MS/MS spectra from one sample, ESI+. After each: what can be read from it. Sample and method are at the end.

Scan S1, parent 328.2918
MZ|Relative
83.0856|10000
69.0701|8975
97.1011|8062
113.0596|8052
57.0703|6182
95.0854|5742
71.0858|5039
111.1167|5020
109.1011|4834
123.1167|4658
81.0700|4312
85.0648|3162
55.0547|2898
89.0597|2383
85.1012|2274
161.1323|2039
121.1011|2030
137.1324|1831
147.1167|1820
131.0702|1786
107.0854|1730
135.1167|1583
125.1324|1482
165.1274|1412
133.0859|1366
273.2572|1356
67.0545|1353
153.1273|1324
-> Ion formula C20H39O3+; adduct and structure open. What was isolated is the M+1 isotope of that ion. Retention 3.9 min.

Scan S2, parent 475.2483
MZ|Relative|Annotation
475.2483|10000|precursor
395.2562|2744|C24H36NaO3+ (loss of CH4O2S)
396.2617|1182|
285.1448|1064|C16H22NaO3+
89.0598|774|
133.0858|619|
381.2404|352|
87.0444|338|C4H7O2+
393.1408|326|
93.0698|268|C7H9+
109.1010|225|C8H13+
107.0854|214|C8H11+
59.0610|203|
81.0702|199|C6H9+
177.1111|181|
67.0547|154|C5H7+
397.2686|153|
-> C25H40NaO5S+; most likely C25H40O5S as [M+Na]+. No structure assigned. Retention 4.1 min.

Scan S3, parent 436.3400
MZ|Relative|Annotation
81.0700|10000|C6H9+
93.0699|6699|C7H9+
67.0545|6646|C5H7+
95.0854|6616|C7H11+
107.0854|6494|C8H11+
401.2491|4001|
307.2408|3735|C23H31+
121.1011|3557|C9H13+
145.1013|3486|C11H13+
131.0852|3274|C10H11+
79.0544|3267|C6H7+
119.0856|3259|C9H11+
117.0702|3215|C9H9+
353.2479|3162|
159.1171|3140|C12H15+
133.1008|3135|C10H13+
383.2925|3074|C26H39O2+ (loss of 2 H2O + NH3)
91.0539|2793|C7H7+
105.0698|2761|C8H9+
213.1644|2678|C16H21+
173.1325|2563|C13H17+
109.1013|2542|C8H13+
419.2596|2440|
80.9479|2434|
55.0548|2377|C4H7+
185.1315|2303|C14H17+
97.1011|2301|C7H13+
135.1169|2284|C10H15+
-> Tentative composition C26H46NO4+. Retention 3.8 min.

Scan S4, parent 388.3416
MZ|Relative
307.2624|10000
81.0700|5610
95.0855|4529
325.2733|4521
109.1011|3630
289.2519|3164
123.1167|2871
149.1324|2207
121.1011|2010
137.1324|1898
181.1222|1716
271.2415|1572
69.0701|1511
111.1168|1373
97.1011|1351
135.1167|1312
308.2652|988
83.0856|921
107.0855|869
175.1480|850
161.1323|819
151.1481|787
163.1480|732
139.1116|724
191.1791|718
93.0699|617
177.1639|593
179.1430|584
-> Candidate ion formulas, none certain: C22H46NO4+ 0.72. Under C22H46NO4+: peaks explained: 325.2733 C20H37O3+, 307.2624 C20H35O2+, 289.2519 C20H33O+, 271.2415 C20H31+, 191.1791 C14H23+, 181.1222 C11H17O2+, 179.1430 C12H19O+, 177.1639 C13H21+, 175.1480 C13H19+, 163.1480 C12H19+, 161.1323 C12H17+, 151.1481 C11H19+, 149.1324 C11H17+, 139.1116 C9H15O+, 137.1324 C10H17+, 135.1167 C10H15+, 123.1167 C9H15+, 121.1011 C9H13+, 111.1168 C8H15+, 109.1011 C8H13+, 107.0855 C8H11+, 97.1011 C7H13+, 95.0855 C7H11+, 93.0699 C7H9+, 83.0856 C6H11+, 81.0700 C6H9+, 69.0701 C5H9+. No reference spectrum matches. Retention 3.9 min.

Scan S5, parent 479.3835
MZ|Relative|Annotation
416.3157|10000|C26H42NO3+ (loss of C2H9NO)
398.3057|4851|C26H40NO2+ (loss of C2H11NO2)
380.2949|3386|C26H38NO+ (loss of C2H13NO3)
310.1438|2366|
321.2581|1904|
60.0449|1351|C2H6NO+
357.2789|1294|
417.3208|1190|
438.1969|1169|
250.1226|1005|
213.1639|953|C16H21+
437.1929|947|
339.2671|908|
479.3849|851|precursor
119.0855|847|C9H11+
107.0853|809|C8H11+
121.1011|674|C9H13+
135.1171|639|C10H15+
399.3107|606|
105.0698|581|C8H9+
81.0701|534|C6H9+
215.1790|349|
229.1957|316|
227.1794|287|
147.1163|286|
109.1012|280|
239.1788|250|
354.2798|248|
-> Tentative composition C28H51N2O4+. Likely class: Steroids and steroid derivatives. Retention 3.8 min.

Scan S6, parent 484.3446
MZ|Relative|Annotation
421.2769|10000|C25H41O3S+ (loss of C2H9NO)
357.2787|7495|C24H37O2+
403.2663|3596|C25H39O2S+ (loss of C2H11NO2)
321.2572|1534|C24H33+
339.2683|1509|C24H35O+
422.2802|1426|
221.1536|1089|C14H21O2+
247.1689|1021|C16H23O2+
215.1794|983|C16H23+
358.2823|972|
135.1167|950|C10H15+
161.1324|892|C12H17+
149.1325|876|C11H17+
355.2632|848|C24H35O2+
275.1999|803|C18H27O2+
109.1011|796|C8H13+
147.1167|710|C11H15+
81.0699|693|C6H9+
95.0855|643|C7H11+
121.1011|617|C9H13+
261.1844|602|C17H25O2+
484.3449|595|precursor
211.1480|586|C16H19+
175.1480|539|C13H19+
107.0854|529|C8H11+
163.1481|524|C12H19+
404.2701|505|
195.1377|473|C12H19O2+
-> C27H50NO4S+; most likely C27H46O4S as [M+NH4]+. No structure assigned. Likely class: Steroids and steroid derivatives. Retention 3.8 min.

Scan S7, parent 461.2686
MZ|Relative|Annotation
461.2694|10000|precursor
397.2711|3838|C24H38NaO3+ (loss of CH4OS)
398.2746|527|
357.2785|172|
421.2759|58|
73.0287|57|
89.0596|51|
-> C25H42NaO4S+; most likely C25H42O4S as [M+Na]+. No structure assigned. This ion alone may not settle the call. Retention 3.8 min.

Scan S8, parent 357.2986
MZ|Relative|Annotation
81.0700|10000|C6H9+
95.0855|8860|C7H11+
298.2356|8630|
109.1014|5800|C8H13+
60.0811|5435|
67.0546|4754|C5H7+
123.1167|4302|C9H15+
59.0608|4190|
133.1010|4145|C10H13+
69.0702|4065|C5H9+
135.1170|3988|C10H15+
93.0697|3950|C7H9+
119.0857|3710|C9H11+
121.1011|3710|C9H13+
147.1169|3512|C11H15+
91.0543|2985|C7H7+
89.0598|2911|
131.0854|2897|C10H11+
105.0698|2767|C8H9+
107.0855|2713|C8H11+
79.0544|2686|C6H7+
161.1325|2594|C12H17+
117.0699|2385|C9H9+
73.0287|2329|C3H5O2+
145.1011|2329|C11H13+
171.1169|2318|C13H15+
339.2692|2308|
159.1166|2191|C12H15+
-> C21H41O4+; most likely C21H40O4 as [M+H]+. No structure assigned. Retention 3.9 min.

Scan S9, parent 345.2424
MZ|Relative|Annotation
89.0598|10000|
93.0699|7573|C7H9+
81.0700|7554|C6H9+
97.0648|6333|C6H9O+
79.0544|6260|C6H7+
133.0859|5811|
131.0855|5283|C10H11+
91.0542|5239|C7H7+
105.0698|5176|C8H9+
345.2417|5166|precursor
95.0854|5107|C7H11+
119.0856|4543|C9H11+
135.0805|4534|C9H11O+
109.0650|3860|C7H9O+
145.1013|3787|C11H13+
107.0855|3750|C8H11+
71.0493|3748|C4H7O+
117.0699|3745|C9H9+
67.0546|3718|C5H7+
69.0701|3491|C5H9+
327.2324|3030|C22H31O2+ (loss of H2O)
149.0959|2981|C10H13O+
133.1009|2974|C10H13+
109.1013|2495|C8H13+
129.0696|2474|C10H9+
57.0340|2462|C3H5O+
87.0441|2178|C4H7O2+
107.0491|2164|C7H7O+
-> Ion formula C22H33O3+; adduct and structure open. A better scan would help confirm this. Retention 4.1 min.

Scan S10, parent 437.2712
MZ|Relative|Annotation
401.2507|10000|C25H37O2S+ (loss of 2 H2O)
213.1637|4585|C16H21+
419.2612|4016|C25H39O3S+ (loss of H2O)
321.2572|3706|C24H33+
402.2539|1460|
121.1010|1350|C9H13+
107.0855|1091|C8H11+
109.1011|1089|C8H13+
159.1167|1003|C12H15+
225.1638|970|C17H21+
339.2684|966|C24H35O+ (loss of CH6O3S)
227.1792|859|C17H23+
81.0700|845|C6H9+
305.1557|787|C18H25O2S+
135.1168|724|C10H15+
239.1793|689|C18H23+
420.2641|621|
95.0854|611|C7H11+
211.1479|608|C16H19+
133.1010|607|C10H13+
93.0697|582|C7H9+
119.0856|552|C9H11+
147.1168|524|C11H15+
173.1323|494|C13H17+
322.2609|491|
199.1474|461|C15H19+
157.1012|456|C12H13+
229.1949|452|C17H25+
-> Tentative composition C25H41O4S+. Retention 4.0 min.

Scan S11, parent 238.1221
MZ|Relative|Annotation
238.1225|10000|precursor
131.0730|2223|C9H9N+•
130.0650|1151|C9H8N+
223.0991|1037|C15H13NO+•
146.0599|996|C9H8NO+ (loss of C7H8)
89.0597|728|
121.0647|533|C8H9O+
133.0862|280|
210.1281|236|C15H16N+ (loss of CO)
73.0287|201|
106.0651|195|C7H8N+
87.0439|192|
220.1117|175|C16H14N+ (loss of H2O)
145.0647|157|C10H9O+ (loss of C6H7N)
193.1015|138|C15H13+ (loss of CH3NO)
221.0967|137|C16H13O+ (loss of NH3)
118.0652|122|C8H8N+
132.0764|113|
95.0857|79|
178.0775|73|
224.1020|72|
-> C16H16NO+; most likely C16H15NO as [M+H]+. No structure assigned. Retention 4.1 min.

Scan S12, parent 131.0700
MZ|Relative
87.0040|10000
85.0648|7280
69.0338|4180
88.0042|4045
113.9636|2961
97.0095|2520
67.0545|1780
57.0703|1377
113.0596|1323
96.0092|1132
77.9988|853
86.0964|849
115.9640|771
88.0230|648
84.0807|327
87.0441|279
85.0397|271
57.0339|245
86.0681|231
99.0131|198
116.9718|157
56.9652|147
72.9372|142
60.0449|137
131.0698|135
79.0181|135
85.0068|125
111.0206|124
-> C6H11O3+; most likely C6H10O3 as [M+H]+. No structure assigned. Some main peaks are unassigned, so the spectrum may be mixed. Retention 4.0 min.

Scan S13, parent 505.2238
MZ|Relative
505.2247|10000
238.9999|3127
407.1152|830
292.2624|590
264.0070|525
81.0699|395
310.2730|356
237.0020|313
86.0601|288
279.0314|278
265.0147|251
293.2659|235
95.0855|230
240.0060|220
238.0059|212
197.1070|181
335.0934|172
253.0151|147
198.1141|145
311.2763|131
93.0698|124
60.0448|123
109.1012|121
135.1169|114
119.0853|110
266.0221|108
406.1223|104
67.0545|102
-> By mass alone: 95.0855 C7H11+, 86.0601 C4H8NO+, 81.0699 C6H9+. Formula: undetermined. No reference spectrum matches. Retention 4.0 min.

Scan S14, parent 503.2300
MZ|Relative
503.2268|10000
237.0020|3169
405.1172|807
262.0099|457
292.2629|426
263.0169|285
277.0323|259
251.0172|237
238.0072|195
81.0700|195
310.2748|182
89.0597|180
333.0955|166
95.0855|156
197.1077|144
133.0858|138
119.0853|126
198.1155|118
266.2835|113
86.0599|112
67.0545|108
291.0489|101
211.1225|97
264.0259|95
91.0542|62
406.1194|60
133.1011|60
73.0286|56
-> By mass alone: 89.0597 C4H9O2+, 81.0700 C6H9+. Formula: undetermined. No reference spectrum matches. Retention 4.0 min.

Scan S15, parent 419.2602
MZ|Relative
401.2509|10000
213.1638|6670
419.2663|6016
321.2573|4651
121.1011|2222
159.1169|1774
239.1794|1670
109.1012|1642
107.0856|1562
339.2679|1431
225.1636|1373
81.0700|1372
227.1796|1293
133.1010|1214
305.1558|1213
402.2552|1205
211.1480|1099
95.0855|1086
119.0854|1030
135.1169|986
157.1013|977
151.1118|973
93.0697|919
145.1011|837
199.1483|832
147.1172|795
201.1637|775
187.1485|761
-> Mass differences fit H2O to 401.2509. By mass alone: 159.1169 C12H15+, 157.1013 C12H13+, 147.1172 C11H15+, 145.1011 C11H13+, 135.1169 C10H15+, 133.1010 C10H13+, 121.1011 C9H13+, 119.0854 C9H11+, 109.1012 C8H13+, 107.0856 C8H11+, 95.0855 C7H11+, 93.0697 C7H9+, 81.0700 C6H9+. Candidate ion formulas, none certain: C25H39O3S+ 0.45. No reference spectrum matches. Retention 4.0 min.

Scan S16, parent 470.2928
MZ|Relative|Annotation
389.2509|10000|C24H37O2S+ (loss of CH7NO3)
309.2568|4980|C23H33+
435.2563|4551|C25H39O4S+ (loss of H2O + NH3)
311.2725|2322|C23H35+
453.2660|1602|C25H41O5S+ (loss of NH3)
215.1797|1361|C16H23+
213.1639|1313|C16H21+
417.2466|1266|C25H37O3S+ (loss of 2 H2O + NH3)
390.2538|1186|
201.1639|967|C15H21+
385.2189|919|C24H33O2S+ (loss of CH11NO3)
107.0855|862|C8H11+
199.1481|862|C15H19+
147.1170|797|C11H15+
149.1325|781|C11H17+
367.2082|723|C24H31OS+
436.2594|698|
161.1322|697|C12H17+
310.2613|687|
81.0700|629|C6H9+
399.2361|626|C25H35O2S+ (loss of H9NO3)
211.1472|618|C16H19+
357.2253|583|C23H33OS+
95.0854|562|C7H11+
145.1010|537|C11H13+
355.2638|498|C24H35O2+
337.2529|475|C24H33O+
319.2423|474|C24H31+
-> C25H44NO5S+; most likely C25H40O5S as [M+NH4]+. No structure assigned. Retention 4.1 min.

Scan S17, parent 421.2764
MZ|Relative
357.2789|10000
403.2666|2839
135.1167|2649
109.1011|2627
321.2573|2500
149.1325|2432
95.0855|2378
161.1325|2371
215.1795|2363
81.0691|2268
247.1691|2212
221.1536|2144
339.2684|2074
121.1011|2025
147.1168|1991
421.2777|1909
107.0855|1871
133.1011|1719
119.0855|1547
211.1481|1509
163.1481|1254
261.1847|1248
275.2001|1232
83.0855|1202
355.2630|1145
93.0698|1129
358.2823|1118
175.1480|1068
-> Mass differences fit H2O to 403.2666. Candidate ion formulas, none certain: C25H41O3S+ 0.63. Under C25H41O3S+: main product ions: 403.2666 C25H39O2S+, 357.2789 C24H37O2+, 355.2630 C24H35O2+, 339.2684 C24H35O+, 321.2573 C24H33+, 275.2001 C18H27O2+, 261.1847 C17H25O2+, 247.1691 C16H23O2+, 221.1536 C14H21O2+, 215.1795 C16H23+, 211.1481 C16H19+, 175.1480 C13H19+, 163.1481 C12H19+, 161.1325 C12H17+, 149.1325 C11H17+, 147.1168 C11H15+, 135.1167 C10H15+, 133.1011 C10H13+, 121.1011 C9H13+, 119.0855 C9H11+, 109.1011 C8H13+, 107.0855 C8H11+, 95.0855 C7H11+, 93.0698 C7H9+, 83.0855 C6H11+, 81.0691 C6H9+. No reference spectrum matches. Retention 3.8 min.

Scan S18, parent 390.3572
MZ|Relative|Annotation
149.0233|10000|
71.0859|2280|C5H11+
95.0855|1887|C7H11+
81.0700|1719|C6H9+
57.0703|1566|C4H9+
135.1167|1448|C10H15+
83.0857|1306|C6H11+
109.1009|1301|C8H13+
373.3119|1168|
97.1009|1146|C7H13+
113.0598|1121|C6H9O2+
69.0700|1099|C5H9+
167.0335|1028|
93.0699|887|C7H9+
123.1167|835|C9H15+
111.1168|804|C8H15+
107.0857|782|C8H11+
163.1480|726|C12H19+
291.2675|685|C20H35O+ (loss of C2H13NO3)
149.1327|662|C11H17+
121.1012|632|C9H13+
131.0699|624|C6H11O3+
67.0546|583|C5H7+
373.2078|554|
147.1168|512|C11H15+
203.1807|451|
55.0548|325|
273.2574|321|
-> Tentative composition C22H48NO4+. The call may need more than this one scan. Retention 4.0 min.

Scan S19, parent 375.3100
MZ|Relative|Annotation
77.0057|10000|
94.0321|9067|
95.0854|8711|C7H11+
81.0700|8594|C6H9+
109.1011|5205|C8H13+
123.1169|3503|C9H15+
149.1323|3147|C11H17+
69.0701|2939|C5H9+
93.0698|2769|C7H9+
307.2630|2512|C20H35O2+ (loss of CH8O3)
121.1013|2448|C9H13+
107.0857|2419|C8H11+
356.2664|2290|
137.1327|2094|C10H17+
83.0856|1990|C6H11+
133.1012|1973|C10H13+
160.0424|1925|
67.0546|1830|C5H7+
97.1009|1738|C7H13+
147.1169|1693|C11H15+
135.1168|1655|C10H15+
79.0544|1566|C6H7+
105.0699|1370|C8H9+
159.1169|1361|C12H15+
111.1168|1282|C8H15+
117.0696|1271|C9H9+
145.1011|1246|C11H13+
119.0853|1240|C9H11+
-> C21H43O5+; most likely C21H42O5 as [M+H]+. No structure assigned. Retention 3.9 min.

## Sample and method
Source given for the study: environmental samples
Mass spectrometer: Q Exactive
Preparation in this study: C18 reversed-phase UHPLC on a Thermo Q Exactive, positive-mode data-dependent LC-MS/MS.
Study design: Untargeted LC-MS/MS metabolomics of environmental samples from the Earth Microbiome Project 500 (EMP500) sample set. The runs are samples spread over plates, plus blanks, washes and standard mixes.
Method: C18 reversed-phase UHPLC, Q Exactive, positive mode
Study: EMP 500 Metabolomics
Keywords: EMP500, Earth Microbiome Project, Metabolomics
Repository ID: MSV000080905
